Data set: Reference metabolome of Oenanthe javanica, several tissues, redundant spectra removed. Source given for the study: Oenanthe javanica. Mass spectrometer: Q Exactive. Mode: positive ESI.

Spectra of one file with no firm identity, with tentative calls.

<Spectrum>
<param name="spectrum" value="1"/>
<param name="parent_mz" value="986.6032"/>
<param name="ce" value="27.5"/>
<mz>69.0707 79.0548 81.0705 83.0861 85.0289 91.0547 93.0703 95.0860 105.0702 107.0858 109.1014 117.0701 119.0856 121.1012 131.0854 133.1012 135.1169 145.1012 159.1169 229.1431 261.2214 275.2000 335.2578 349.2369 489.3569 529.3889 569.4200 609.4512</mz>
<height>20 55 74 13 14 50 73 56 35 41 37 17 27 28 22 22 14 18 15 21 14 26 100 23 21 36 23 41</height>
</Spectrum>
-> Fragments with one fitting formula: 159.1169 C12H15+, 145.1012 C11H13+, 135.1169 C10H15+, 133.1012 C10H13+, 131.0854 C10H11+, 121.1012 C9H13+, 119.0856 C9H11+, 117.0701 C9H9+, 109.1014 C8H13+, 107.0858 C8H11+, 105.0702 C8H9+, 95.0860 C7H11+, 93.0703 C7H9+, 91.0547 C7H7+, 85.0289 C4H5O2+, 83.0861 C6H11+, 81.0705 C6H9+, 79.0548 C6H7+. No formula scored well. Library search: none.

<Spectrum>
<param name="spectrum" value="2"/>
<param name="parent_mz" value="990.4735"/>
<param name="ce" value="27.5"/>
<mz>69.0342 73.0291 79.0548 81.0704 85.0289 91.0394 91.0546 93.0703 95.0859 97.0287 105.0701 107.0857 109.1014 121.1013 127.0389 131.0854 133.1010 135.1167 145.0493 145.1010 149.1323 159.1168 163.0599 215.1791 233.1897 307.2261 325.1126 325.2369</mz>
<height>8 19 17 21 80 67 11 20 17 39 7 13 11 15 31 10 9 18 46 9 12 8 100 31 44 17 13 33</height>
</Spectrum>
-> Fragments with one fitting formula: 159.1168 C12H15+, 149.1323 C11H17+, 145.1010 C11H13+, 135.1167 C10H15+, 133.1010 C10H13+, 131.0854 C10H11+, 127.0389 C6H7O3+, 121.1013 C9H13+, 109.1014 C8H13+, 107.0857 C8H11+, 105.0701 C8H9+, 97.0287 C5H5O2+, 95.0859 C7H11+, 93.0703 C7H9+, 91.0546 C7H7+, 91.0394 C3H7O3+, 85.0289 C4H5O2+, 81.0704 C6H9+, 79.0548 C6H7+. No formula scored well. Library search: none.

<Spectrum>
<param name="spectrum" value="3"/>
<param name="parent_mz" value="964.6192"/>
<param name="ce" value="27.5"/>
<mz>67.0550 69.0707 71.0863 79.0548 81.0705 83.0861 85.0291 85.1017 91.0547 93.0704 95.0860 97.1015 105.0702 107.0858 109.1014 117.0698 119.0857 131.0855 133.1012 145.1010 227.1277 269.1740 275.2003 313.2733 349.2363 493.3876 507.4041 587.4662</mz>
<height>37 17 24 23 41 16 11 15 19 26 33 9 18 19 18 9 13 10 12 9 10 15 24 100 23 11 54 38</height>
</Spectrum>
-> Fragments with one fitting formula: 145.1010 C11H13+, 133.1012 C10H13+, 131.0855 C10H11+, 119.0857 C9H11+, 117.0698 C9H9+, 109.1014 C8H13+, 107.0858 C8H11+, 105.0702 C8H9+, 97.1015 C7H13+, 95.0860 C7H11+, 93.0704 C7H9+, 91.0547 C7H7+, 85.1017 C6H13+, 83.0861 C6H11+, 81.0705 C6H9+, 79.0548 C6H7+. No formula scored well. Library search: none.

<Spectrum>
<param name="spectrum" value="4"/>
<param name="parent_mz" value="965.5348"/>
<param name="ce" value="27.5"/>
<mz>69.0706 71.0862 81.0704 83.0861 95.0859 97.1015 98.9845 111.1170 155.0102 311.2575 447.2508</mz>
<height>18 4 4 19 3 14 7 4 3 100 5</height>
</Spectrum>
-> Best ion formula, uncertain: C44H87O18P2+.

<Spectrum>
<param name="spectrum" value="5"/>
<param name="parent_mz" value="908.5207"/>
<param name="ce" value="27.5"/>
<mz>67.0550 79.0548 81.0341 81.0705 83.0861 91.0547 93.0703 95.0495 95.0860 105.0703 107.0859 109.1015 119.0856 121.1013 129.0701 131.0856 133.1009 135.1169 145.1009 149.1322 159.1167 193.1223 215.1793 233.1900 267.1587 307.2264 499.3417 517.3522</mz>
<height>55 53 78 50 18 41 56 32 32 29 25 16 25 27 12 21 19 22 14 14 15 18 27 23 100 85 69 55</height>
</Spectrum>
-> Fragments with one fitting formula: 159.1167 C12H15+, 149.1322 C11H17+, 145.1009 C11H13+, 135.1169 C10H15+, 133.1009 C10H13+, 131.0856 C10H11+, 129.0701 C10H9+, 121.1013 C9H13+, 119.0856 C9H11+, 109.1015 C8H13+, 107.0859 C8H11+, 105.0703 C8H9+, 95.0860 C7H11+, 95.0495 C6H7O+, 93.0703 C7H9+, 91.0547 C7H7+, 83.0861 C6H11+, 81.0705 C6H9+, 81.0341 C5H5O+, 79.0548 C6H7+. No formula scored well. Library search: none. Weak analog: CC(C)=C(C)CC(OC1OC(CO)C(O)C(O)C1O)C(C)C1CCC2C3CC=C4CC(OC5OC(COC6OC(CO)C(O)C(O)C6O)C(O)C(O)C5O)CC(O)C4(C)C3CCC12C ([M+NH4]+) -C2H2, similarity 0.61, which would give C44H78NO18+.

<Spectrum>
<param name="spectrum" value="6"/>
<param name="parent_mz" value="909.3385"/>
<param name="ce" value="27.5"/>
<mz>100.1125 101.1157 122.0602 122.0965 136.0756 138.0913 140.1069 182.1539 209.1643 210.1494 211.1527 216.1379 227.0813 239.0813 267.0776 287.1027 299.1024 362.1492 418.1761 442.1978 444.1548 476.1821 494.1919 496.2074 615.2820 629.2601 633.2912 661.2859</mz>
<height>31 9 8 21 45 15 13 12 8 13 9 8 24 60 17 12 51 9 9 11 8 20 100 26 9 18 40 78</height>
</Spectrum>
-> Fragments with one fitting formula: 140.1069 C8H14NO+, 138.0913 C8H12NO+, 136.0756 C8H10NO+, 122.0965 C8H12N+, 122.0602 C7H8NO+, 100.1125 C6H14N+. No formula scored well. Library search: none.

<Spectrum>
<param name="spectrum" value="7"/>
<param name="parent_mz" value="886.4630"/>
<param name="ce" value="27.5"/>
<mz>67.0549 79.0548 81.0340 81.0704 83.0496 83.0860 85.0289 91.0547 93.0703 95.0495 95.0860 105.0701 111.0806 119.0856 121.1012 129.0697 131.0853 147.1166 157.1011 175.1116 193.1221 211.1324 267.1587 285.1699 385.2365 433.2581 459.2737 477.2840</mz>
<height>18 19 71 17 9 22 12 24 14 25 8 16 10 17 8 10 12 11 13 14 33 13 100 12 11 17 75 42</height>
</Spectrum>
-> Fragments with one fitting formula: 157.1011 C12H13+, 147.1166 C11H15+, 131.0853 C10H11+, 129.0697 C10H9+, 121.1012 C9H13+, 119.0856 C9H11+, 111.0806 C7H11O+, 105.0701 C8H9+, 95.0860 C7H11+, 95.0495 C6H7O+, 93.0703 C7H9+, 91.0547 C7H7+, 85.0289 C4H5O2+, 83.0860 C6H11+, 83.0496 C5H7O+, 81.0704 C6H9+, 81.0340 C5H5O+, 79.0548 C6H7+. No formula scored well. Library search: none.

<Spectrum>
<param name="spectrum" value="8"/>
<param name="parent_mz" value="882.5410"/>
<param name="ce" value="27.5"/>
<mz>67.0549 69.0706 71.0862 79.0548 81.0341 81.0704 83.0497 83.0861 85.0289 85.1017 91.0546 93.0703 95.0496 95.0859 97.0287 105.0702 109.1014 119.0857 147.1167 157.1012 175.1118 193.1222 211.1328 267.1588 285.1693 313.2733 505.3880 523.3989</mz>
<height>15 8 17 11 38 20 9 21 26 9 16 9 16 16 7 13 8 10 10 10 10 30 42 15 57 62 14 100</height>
<label>"C5H7+" "C5H9+" "C5H11+" "C6H7+" "C5H5O+" "C6H9+" "C5H7O+" "C6H11+" "C4H5O2+" "C6H13+" "C7H7+" "C7H9+" "C6H7O+" "C7H11+" "C5H5O2+" "C8H9+" "C8H13+" "C9H11+" "C11H15+" "C12H13+" "C12H15O+" "C12H17O2+" "C12H19O3+" "C15H23O4+" "C15H25O5+" "C19H37O3+" "C31H53O5+" "C31H55O6+"</label>
</Spectrum>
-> C43H80NO17+; most likely C43H76O17 as [M+NH4]+. No structure assigned.

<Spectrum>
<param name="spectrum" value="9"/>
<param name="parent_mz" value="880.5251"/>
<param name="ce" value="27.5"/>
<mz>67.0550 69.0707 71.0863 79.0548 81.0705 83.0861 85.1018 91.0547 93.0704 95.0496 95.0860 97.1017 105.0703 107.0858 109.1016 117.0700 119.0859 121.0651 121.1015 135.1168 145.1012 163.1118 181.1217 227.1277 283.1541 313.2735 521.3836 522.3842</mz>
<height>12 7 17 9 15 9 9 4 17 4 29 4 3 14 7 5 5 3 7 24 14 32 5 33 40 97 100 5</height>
<label>"C5H7+" "C5H9+" "C5H11+" "C6H7+" "C6H9+" "C6H11+" "C6H13+" "" "C7H9+" "" "C7H11+" "" "" "C8H11+" "C8H13+" "C9H9+" "C9H11+" "" "C9H13+" "C10H15+" "C11H13+" "C11H15O+" "C11H17O2+" "C12H19O4+" "C15H23O5+" "C19H37O3+" "C31H53O6+" ""</label>
</Spectrum>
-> C43H78NO17+; most likely C43H74O17 as [M+NH4]+. No structure assigned.

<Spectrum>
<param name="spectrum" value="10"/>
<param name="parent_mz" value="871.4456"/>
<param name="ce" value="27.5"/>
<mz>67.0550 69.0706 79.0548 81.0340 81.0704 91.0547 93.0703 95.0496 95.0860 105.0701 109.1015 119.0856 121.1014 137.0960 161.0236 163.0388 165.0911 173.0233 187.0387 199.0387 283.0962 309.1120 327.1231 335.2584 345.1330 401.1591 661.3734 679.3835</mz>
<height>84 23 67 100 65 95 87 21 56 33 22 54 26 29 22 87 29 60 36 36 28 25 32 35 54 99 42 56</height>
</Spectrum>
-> Fragments with one fitting formula: 137.0960 C9H13O+, 121.1014 C9H13+, 119.0856 C9H11+, 109.1015 C8H13+, 105.0701 C8H9+, 95.0860 C7H11+, 95.0496 C6H7O+, 93.0703 C7H9+, 91.0547 C7H7+, 81.0704 C6H9+, 81.0340 C5H5O+, 79.0548 C6H7+. No formula scored well. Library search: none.

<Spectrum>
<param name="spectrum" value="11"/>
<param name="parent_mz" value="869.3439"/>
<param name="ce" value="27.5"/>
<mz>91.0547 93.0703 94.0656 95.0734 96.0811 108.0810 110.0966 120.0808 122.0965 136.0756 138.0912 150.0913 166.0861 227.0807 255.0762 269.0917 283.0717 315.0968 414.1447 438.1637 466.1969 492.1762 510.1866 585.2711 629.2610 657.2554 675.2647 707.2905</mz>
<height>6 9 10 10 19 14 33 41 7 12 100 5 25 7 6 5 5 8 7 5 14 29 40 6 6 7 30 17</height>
<label>"C7H7+" "C7H9+" "C6H8N+" "" "C6H10N+" "C7H10N+" "C7H12N+" "C8H10N+" "C8H12N+" "C8H10NO+" "C8H12NO+" "C9H12NO+" "C9H12NO2+" "" "C14H11N2O3+" "C15H13N2O3+" "C15H11N2O4+" "" "C24H20N3O4+" "" "C25H28N3O6+" "C26H26N3O7+" "C26H28N3O8+" "" "" "" "C34H43O14+" ""</label>
</Spectrum>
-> C42H53N4O16+; most likely C42H52N4O16 as [M+H]+. No structure assigned. Class: Tetrapyrroles and derivatives.

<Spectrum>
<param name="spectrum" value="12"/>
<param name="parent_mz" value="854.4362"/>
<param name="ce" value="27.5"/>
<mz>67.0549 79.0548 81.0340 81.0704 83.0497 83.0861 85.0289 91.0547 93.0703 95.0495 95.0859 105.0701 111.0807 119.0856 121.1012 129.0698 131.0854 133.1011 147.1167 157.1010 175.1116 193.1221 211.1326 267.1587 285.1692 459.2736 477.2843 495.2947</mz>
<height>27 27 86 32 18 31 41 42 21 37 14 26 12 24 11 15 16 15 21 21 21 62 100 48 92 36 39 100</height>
<label>"C5H7+" "C6H7+" "C5H5O+" "C6H9+" "C5H7O+" "C6H11+" "C4H5O2+" "C7H7+" "C7H9+" "C6H7O+" "C7H11+" "C8H9+" "C7H11O+" "C9H11+" "C9H13+" "C10H9+" "C10H11+" "C10H13+" "C11H15+" "C12H13+" "C12H15O+" "C12H17O2+" "C12H19O3+" "C15H23O4+" "C15H25O5+" "C27H39O6+" "C27H41O7+" "C27H43O8+"</label>
</Spectrum>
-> Best ion formula, uncertain: C39H68NO19+.

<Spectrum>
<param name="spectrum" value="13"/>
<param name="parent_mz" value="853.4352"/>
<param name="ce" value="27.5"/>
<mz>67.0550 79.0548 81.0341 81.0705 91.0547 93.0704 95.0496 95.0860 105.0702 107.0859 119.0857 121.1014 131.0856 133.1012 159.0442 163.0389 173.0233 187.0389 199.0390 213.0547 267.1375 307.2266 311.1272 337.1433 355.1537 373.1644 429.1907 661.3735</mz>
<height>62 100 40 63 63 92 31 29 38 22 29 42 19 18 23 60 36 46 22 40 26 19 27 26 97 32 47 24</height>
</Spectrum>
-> Fragments with one fitting formula: 133.1012 C10H13+, 131.0856 C10H11+, 121.1014 C9H13+, 119.0857 C9H11+, 107.0859 C8H11+, 105.0702 C8H9+, 95.0860 C7H11+, 95.0496 C6H7O+, 93.0704 C7H9+, 91.0547 C7H7+, 81.0705 C6H9+, 79.0548 C6H7+. No formula scored well. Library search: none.

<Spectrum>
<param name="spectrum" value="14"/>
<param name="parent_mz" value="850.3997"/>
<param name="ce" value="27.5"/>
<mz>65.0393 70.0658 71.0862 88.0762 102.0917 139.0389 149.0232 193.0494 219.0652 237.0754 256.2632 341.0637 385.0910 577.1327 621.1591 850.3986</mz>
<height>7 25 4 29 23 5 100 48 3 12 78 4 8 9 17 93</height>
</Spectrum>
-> Fragments with one fitting formula: 149.0232 C8H5O3+, 102.0917 C5H12NO+, 88.0762 C4H10NO+. No formula scored well. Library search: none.

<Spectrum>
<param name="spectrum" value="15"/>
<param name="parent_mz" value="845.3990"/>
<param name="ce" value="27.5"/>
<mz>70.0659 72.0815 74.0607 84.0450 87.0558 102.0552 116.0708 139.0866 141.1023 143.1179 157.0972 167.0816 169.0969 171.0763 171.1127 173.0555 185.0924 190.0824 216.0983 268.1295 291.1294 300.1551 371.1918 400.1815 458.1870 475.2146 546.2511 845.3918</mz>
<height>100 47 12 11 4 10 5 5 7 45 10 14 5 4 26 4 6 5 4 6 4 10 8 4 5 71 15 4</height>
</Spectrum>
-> Fragments with one fitting formula: 171.1127 C8H15N2O2+, 167.0816 C8H11N2O2+, 157.0972 C7H13N2O2+, 143.1179 C7H15N2O+, 141.1023 C7H13N2O+, 139.0866 C7H11N2O+, 102.0552 C4H8NO2+, 84.0450 C4H6NO+. No formula scored well. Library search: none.

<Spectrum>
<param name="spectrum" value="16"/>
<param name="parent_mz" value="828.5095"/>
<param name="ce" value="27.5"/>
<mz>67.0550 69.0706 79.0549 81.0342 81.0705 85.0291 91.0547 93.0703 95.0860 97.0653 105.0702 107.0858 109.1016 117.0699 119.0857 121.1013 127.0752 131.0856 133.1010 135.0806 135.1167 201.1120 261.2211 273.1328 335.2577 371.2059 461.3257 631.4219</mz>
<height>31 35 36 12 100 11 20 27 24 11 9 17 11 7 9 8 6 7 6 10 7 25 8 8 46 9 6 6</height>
<label>"C5H7+" "C5H9+" "C6H7+" "C5H5O+" "C6H9+" "C4H5O2+" "C7H7+" "C7H9+" "C7H11+" "C6H9O+" "C8H9+" "C8H11+" "C8H13+" "C9H9+" "C9H11+" "C9H13+" "C7H11O2+" "C10H11+" "C10H13+" "C9H11O+" "C10H15+" "C10H17O4+" "C18H29O+" "C13H21O6+" "C21H35O3+" "C19H31O7+" "C28H45O5+" "C37H59O8+"</label>
</Spectrum>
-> Best ion formula, uncertain: C43H74NO14+.

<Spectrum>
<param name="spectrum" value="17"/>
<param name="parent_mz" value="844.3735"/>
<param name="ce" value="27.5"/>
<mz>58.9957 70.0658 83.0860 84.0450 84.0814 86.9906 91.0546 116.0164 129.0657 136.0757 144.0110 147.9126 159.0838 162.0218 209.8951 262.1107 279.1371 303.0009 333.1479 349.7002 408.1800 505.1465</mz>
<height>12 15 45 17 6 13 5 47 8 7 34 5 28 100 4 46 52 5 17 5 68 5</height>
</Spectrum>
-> Fragments with one fitting formula: 136.0757 C8H10NO+, 129.0657 C5H9N2O2+, 84.0814 C5H10N+, 84.0450 C4H6NO+, 83.0860 C6H11+. No formula scored well. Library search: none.

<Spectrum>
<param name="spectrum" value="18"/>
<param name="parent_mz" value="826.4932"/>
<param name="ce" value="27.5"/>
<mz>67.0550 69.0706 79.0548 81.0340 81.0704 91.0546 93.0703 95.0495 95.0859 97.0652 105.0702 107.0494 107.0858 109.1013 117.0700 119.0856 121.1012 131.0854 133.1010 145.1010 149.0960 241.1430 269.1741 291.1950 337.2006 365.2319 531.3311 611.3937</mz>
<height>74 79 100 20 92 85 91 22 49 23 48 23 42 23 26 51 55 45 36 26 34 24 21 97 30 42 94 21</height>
<label>"C5H7+" "C5H9+" "C6H7+" "C5H5O+" "C6H9+" "C7H7+" "C7H9+" "C6H7O+" "C7H11+" "C6H9O+" "C8H9+" "C7H7O+" "C8H11+" "C8H13+" "C9H9+" "C9H11+" "C9H13+" "C10H11+" "C10H13+" "C11H13+" "C10H13O+" "C13H21O4+" "C15H25O4+" "C18H27O3+" "C19H29O5+" "C21H33O5+" "C31H47O7+" ""</label>
</Spectrum>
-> C43H72NO14+; most likely C43H68O14 as [M+NH4]+. No structure assigned.

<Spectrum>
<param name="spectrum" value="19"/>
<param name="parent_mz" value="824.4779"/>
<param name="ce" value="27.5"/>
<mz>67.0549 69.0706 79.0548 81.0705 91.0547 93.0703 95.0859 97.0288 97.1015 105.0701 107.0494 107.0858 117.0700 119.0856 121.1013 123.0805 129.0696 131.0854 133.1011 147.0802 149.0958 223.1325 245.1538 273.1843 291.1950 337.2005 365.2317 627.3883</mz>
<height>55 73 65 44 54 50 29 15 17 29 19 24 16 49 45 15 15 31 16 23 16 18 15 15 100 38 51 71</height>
<label>"C5H7+" "C5H9+" "C6H7+" "C6H9+" "C7H7+" "C7H9+" "C7H11+" "C5H5O2+" "C7H13+" "C8H9+" "C7H7O+" "C8H11+" "C9H9+" "C9H11+" "C9H13+" "C8H11O+" "C10H9+" "C10H11+" "C10H13+" "C10H11O+" "C10H13O+" "C13H19O3+" "C16H21O2+" "C18H25O2+" "C18H27O3+" "C19H29O5+" "C21H33O5+" "C37H55O8+"</label>
</Spectrum>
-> C43H70NO14+; most likely C43H66O14 as [M+NH4]+. No structure assigned.
